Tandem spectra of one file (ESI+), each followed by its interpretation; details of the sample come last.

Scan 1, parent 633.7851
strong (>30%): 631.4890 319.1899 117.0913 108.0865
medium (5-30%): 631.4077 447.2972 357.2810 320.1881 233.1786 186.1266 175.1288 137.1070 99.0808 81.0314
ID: By mass alone: 137.1070 C8H13N2+, 117.0913 C6H13O2+, 99.0808 C6H11O+. RT = 9.8 min

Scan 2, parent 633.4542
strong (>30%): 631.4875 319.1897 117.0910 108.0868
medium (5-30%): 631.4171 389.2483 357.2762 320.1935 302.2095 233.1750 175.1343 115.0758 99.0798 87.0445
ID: By mass alone: 115.0758 C6H11O2+, 87.0445 C4H7O2+. RT = 9.8 min

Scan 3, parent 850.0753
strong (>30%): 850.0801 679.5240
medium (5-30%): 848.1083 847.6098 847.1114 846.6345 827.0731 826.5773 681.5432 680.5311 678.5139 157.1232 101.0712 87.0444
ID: By mass alone: 157.1232 C9H17O2+, 101.0712 C4H9N2O+, 87.0444 C4H7O2+. RT = 9.8 min

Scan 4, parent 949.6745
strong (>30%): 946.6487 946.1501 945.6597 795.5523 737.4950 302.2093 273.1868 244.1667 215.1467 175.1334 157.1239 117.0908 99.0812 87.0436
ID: By mass alone: 99.0812 C6H11O+, 87.0436 C4H7O2+. RT = 9.8 min

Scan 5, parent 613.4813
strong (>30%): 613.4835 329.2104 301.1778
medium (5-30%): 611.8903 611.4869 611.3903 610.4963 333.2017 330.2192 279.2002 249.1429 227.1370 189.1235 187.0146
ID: Ion formula probably C39H65O5+. A better scan would help confirm this. RT = 9.8 min

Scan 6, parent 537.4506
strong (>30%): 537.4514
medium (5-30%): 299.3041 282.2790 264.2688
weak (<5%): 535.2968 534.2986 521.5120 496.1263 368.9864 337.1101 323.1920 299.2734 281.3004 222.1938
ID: Unassigned. RT = 9.8 min

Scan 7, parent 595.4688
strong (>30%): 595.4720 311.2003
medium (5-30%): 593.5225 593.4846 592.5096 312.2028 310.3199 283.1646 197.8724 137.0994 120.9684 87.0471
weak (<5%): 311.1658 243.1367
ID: Ion formula probably C39H63O4+. A better scan would help confirm this. RT = 9.8 min

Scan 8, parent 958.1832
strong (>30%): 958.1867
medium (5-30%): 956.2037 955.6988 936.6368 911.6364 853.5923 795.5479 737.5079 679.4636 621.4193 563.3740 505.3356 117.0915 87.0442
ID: By mass alone: 117.0915 C6H13O2+, 87.0442 C4H7O2+. RT = 9.8 min

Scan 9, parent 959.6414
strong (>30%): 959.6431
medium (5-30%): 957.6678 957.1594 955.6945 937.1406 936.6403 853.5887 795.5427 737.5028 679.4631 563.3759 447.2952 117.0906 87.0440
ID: By mass alone: 87.0440 C4H7O2+. RT = 9.9 min

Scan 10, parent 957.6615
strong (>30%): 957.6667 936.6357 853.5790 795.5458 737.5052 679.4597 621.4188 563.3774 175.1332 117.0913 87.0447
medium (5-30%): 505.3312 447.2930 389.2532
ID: By mass alone: 117.0913 C6H13O2+, 87.0447 C4H7O2+. RT = 9.9 min

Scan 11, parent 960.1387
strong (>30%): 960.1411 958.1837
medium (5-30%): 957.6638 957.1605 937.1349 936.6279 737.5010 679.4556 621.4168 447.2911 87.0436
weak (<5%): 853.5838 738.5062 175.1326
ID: By mass alone: 87.0436 C4H7O2+. RT = 9.9 min

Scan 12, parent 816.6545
strong (>30%): 655.6100 654.6049 [C40H80NO5+] 636.5925 [C40H78NO4+]
medium (5-30%): 815.0295 814.5419 813.6006 656.6075 652.4952 651.4962 637.5961 298.2787 280.2634 [C18H34NO+] 263.2468 262.2559
ID: Tentatively the lipid HexCer 40:1;O4 (C46H89NO10, [M+H]+). A better scan would help confirm this. (p = 0.69). RT = 9.9 min

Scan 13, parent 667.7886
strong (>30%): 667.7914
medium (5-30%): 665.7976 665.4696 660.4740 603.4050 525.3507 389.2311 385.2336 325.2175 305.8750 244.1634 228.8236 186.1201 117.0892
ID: Likely inorganic or metal-containing ion. A better scan would help confirm this. (p = 0.74). RT = 9.9 min

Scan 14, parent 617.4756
strong (>30%): 617.4750 [C38H65O6+ (precursor)] 333.2050 [C20H29O4+]
medium (5-30%): 615.5984 615.4674 615.3983 614.4832 614.4357 369.0528 335.2099 334.2117 311.1943 305.1781 275.1668 117.0981
ID: Ion formula probably C38H65O6+. A better scan would help confirm this. (p = 0.63). RT = 9.9 min.
Chance of each structure for C38H64O6 [M+H]+: C=C1CC2OC2C2(CCC(C(=CC=CC(C)(C)O)COC(=O)CCCCCCCCCCCCCCCCC)C1CO)CO2: 0.11; not listed: 0.89

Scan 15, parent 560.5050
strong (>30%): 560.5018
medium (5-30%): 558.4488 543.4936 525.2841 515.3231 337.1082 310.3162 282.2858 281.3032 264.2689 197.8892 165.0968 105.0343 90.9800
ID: Ion formula C34H67NNaO3+; adduct and structure open. This ion alone may not settle the call. RT = 9.9 min

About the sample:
Species: Homo sapiens
Mass spectrometer: maXis
Run details: material: feces
Data set: Danone fermentation study
Tags: fecal, fermentation, fermented foods
